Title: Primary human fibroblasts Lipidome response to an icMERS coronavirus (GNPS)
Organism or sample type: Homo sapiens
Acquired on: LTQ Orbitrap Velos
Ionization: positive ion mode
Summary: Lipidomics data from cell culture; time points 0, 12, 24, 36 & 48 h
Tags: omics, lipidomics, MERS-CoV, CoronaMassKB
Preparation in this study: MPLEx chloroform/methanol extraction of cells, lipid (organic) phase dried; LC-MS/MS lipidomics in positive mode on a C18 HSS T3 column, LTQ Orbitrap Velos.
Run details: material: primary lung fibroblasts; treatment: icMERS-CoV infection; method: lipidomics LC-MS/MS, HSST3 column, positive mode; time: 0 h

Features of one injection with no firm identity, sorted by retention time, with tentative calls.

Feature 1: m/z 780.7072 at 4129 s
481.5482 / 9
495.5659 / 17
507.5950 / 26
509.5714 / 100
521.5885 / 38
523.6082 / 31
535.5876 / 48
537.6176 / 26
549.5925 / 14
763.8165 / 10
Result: Ion formula C48H94NO6+; adduct and structure open. A better scan would help confirm this.

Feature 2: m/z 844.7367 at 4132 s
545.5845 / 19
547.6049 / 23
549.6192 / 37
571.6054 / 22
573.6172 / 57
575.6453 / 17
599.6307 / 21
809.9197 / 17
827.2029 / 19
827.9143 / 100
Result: Ion formula probably C53H98NO6+.

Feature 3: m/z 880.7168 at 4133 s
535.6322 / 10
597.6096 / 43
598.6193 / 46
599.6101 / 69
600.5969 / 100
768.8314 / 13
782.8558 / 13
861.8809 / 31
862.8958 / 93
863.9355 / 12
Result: Ion formula C52H99NO7P+; adduct and structure open. Class: Glycerophospholipids. A better scan would help confirm this.
Fragment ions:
- 599.6101: C42H79O+

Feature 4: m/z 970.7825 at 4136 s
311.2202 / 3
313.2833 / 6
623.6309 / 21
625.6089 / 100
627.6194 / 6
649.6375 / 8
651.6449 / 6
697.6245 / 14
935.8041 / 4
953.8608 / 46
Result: Ion formula probably C63H104NO6+.
Fragment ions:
- 623.6309: C41H83O3+
- 625.6089: C40H81O4+
- 651.6449: C46H83O+
- 697.6245: C50H81O+

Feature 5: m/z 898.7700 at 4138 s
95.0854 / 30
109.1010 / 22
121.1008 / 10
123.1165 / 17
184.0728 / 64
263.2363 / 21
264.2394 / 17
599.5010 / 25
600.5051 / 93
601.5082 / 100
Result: Small ions: 123.1165 C9H15+, 121.1008 C9H13+, 109.1010 C8H13+, 95.0854 C7H11+.

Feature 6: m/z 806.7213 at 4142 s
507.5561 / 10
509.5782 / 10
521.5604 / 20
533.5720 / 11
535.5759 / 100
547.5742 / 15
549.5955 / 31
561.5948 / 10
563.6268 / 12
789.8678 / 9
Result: Ion formula C50H96NO6+; adduct and structure open. A better scan would help confirm this.

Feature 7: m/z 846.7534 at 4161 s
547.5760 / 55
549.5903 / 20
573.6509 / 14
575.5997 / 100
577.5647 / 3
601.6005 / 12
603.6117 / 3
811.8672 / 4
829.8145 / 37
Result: Ion formula C53H100NO6+; adduct and structure open. A better scan would help confirm this.

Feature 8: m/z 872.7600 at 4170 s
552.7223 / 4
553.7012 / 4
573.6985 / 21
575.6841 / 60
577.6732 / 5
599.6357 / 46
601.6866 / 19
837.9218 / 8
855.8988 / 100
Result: Ion formula probably C55H100NO6+. What was isolated is the M+2 isotope of that ion.

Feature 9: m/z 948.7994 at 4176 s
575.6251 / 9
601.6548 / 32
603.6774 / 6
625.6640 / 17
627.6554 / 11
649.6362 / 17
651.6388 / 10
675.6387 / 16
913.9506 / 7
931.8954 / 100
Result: Ion formula probably C61H106NO6+.

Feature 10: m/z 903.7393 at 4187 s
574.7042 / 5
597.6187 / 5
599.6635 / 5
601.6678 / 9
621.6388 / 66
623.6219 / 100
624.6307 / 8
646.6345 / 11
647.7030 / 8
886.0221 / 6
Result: Ion formula C57H100NaO6+; adduct and structure open. A better scan would help confirm this.

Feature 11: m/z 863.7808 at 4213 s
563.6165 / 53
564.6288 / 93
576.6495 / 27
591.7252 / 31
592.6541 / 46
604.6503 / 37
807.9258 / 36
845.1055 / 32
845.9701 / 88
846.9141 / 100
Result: Ion formula probably C53H103N2O6+. Another ion of the same compound would help confirm this.

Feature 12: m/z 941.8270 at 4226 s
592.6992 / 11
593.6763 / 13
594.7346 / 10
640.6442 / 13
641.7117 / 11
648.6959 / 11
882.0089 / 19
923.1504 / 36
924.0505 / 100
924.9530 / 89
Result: Ion formula probably C59H109N2O6+. Another ion of the same compound would help confirm this.

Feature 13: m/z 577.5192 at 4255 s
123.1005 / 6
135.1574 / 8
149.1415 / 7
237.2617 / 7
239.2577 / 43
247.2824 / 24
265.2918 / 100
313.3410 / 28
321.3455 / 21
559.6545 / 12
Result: Ion formula C37H69O4+; adduct and structure open. A better scan would help confirm this.

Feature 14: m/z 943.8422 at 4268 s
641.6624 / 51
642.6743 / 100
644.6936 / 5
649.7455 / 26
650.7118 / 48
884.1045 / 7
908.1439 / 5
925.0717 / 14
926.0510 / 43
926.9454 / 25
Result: Ion formula probably C59H111N2O6+. Another ion of the same compound would help confirm this.
Fragment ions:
- 641.6624: C45H85O+
- 650.7118: C44H92NO+

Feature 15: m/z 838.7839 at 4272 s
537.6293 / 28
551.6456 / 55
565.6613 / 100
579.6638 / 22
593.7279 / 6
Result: Ion formula probably C52H104NO6+.

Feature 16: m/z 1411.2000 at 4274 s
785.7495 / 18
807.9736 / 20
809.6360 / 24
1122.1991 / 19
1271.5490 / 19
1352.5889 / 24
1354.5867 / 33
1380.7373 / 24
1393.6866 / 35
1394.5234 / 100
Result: Ion formula probably C98H156NO4+. Another ion of the same compound would help confirm this. Some main peaks are unassigned, so the spectrum may be mixed.

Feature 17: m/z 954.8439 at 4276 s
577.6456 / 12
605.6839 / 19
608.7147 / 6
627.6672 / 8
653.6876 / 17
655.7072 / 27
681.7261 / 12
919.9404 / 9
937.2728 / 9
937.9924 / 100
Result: Ion formula probably C61H112NO6+. Some main peaks are unassigned, so the spectrum may be mixed.

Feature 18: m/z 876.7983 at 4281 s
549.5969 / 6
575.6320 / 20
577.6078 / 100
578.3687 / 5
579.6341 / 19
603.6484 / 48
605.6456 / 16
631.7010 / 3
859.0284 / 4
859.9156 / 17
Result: Ion formula C55H106NO6+; adduct and structure open. A better scan would help confirm this.

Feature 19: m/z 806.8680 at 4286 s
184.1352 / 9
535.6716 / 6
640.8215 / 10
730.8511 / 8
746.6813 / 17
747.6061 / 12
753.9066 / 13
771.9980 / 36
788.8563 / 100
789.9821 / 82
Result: Ion formula probably C54H112NO2+.

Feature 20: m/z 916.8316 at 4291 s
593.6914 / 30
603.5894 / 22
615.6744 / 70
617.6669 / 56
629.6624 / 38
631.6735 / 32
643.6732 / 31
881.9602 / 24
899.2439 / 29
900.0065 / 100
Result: Ion formula probably C58H110NO6+.

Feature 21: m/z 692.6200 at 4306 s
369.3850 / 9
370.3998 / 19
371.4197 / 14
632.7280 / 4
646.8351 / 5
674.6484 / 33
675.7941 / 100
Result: Ion formula probably C43H82NO5+. A better scan would help confirm this.

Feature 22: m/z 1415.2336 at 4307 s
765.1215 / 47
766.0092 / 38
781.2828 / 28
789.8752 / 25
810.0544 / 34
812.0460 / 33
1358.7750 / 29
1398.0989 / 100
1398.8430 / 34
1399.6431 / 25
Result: Ion formula probably C98H160NO4+. Another ion of the same compound would help confirm this. Some main peaks are unassigned, so the spectrum may be mixed.

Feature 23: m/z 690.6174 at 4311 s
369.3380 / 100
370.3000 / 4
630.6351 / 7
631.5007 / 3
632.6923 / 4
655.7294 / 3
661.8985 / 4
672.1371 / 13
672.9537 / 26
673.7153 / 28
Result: Ion formula probably C47H80NO2+. A better scan would help confirm this.
Fragment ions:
- 369.3380: C26H43N+•

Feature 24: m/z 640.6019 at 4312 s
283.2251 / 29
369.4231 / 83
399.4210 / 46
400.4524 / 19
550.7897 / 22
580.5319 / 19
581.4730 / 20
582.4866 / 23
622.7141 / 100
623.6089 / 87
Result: Ion formula probably C43H78NO2+. A better scan would help confirm this.

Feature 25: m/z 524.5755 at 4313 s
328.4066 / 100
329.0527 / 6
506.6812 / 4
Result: Ion formula C35H74NO+; adduct and structure open. A better scan would help confirm this.

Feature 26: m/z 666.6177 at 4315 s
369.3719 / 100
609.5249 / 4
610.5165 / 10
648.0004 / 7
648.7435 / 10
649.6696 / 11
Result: [M+NH4]+ of CE 18:2, C45H76O2. A better scan would help confirm this.
Fragment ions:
- 369.3719: C24H49O2+

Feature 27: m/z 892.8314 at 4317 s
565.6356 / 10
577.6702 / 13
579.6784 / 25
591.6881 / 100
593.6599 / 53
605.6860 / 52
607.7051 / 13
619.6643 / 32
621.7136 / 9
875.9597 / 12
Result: Ion formula probably C56H110NO6+.

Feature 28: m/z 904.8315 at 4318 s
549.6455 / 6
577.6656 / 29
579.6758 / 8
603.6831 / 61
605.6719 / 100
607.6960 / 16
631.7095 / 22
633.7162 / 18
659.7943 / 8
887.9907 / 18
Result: Ion formula probably C57H110NO6+.

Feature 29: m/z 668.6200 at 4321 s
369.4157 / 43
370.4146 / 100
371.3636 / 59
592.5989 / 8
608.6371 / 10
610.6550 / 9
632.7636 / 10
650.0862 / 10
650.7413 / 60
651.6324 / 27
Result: Ion formula probably C41H82NO5+. A better scan would help confirm this.

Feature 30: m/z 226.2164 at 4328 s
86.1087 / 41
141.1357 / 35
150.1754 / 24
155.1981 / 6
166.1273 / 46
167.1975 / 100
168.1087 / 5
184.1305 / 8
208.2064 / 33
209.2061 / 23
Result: Ion formula probably C14H28NO+. Some main peaks are unassigned, so the spectrum may be mixed.
